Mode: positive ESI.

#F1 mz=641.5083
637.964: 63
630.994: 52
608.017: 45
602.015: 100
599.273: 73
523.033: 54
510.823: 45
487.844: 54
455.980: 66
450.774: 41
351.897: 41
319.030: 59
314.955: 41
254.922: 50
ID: Likely inorganic or metal-containing ion. Retention time: 0.7 min.

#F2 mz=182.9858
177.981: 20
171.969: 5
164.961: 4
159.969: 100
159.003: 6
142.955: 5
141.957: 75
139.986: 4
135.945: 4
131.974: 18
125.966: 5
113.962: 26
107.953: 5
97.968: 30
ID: Likely inorganic or metal-containing ion. Retention time: 1.1 min.

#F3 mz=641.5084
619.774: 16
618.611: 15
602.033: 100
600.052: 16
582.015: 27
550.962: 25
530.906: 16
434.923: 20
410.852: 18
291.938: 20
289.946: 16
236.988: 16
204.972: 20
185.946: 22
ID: Likely inorganic or metal-containing ion. Retention time: 1.5 min.

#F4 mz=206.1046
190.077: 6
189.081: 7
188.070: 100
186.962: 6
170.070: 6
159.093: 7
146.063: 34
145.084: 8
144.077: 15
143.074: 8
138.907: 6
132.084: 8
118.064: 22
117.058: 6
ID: Not annotated. Retention time: 1.6 min.

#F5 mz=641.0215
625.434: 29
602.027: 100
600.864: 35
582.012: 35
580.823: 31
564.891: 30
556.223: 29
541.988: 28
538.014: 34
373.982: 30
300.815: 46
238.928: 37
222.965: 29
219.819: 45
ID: Likely inorganic or metal-containing ion. Retention time: 1.7 min.

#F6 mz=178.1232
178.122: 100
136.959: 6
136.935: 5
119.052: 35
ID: The ion is C11H16NO+. A better scan would help confirm this. Retention time: 1.8 min.

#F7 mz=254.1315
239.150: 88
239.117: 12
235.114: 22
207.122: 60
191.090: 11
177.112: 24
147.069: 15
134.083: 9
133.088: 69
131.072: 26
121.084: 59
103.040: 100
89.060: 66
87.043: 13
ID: No annotation. Retention time: 1.9 min.

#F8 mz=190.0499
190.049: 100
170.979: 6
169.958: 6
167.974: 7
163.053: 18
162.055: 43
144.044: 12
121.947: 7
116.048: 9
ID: Likely formula C10H7NO3 ([M+H]+, ion C10H8NO3+). A better scan would help confirm this. Retention time: 1.9 min.
Fragment ions: 144.044 C9H6NO+ (CH2O2 lost); 162.055 C9H8NO2+ (CO lost); 190.049 C10H8NO3+ precursor
Ranked candidates for C10H7NO3 [M+H]+: Kynurenic acid, O=C(O)c1cc(=O)c2ccccc2[nH]1 45%; 8-hydroxy-2-quinolinecarboxylic acid, O=C(O)c1ccc2cccc(O)c2n1 6%; not listed 49%

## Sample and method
Organism or sample type: Homo sapiens
Acquired on: maXis impact HD
Method: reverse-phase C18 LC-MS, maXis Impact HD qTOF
Extract: 90% ethanol-water
Material: stool (fecal swab)
Study: American Gut Phase 1 - Metabolomics
Tags: human, stool, fecal, metabolome
MassIVE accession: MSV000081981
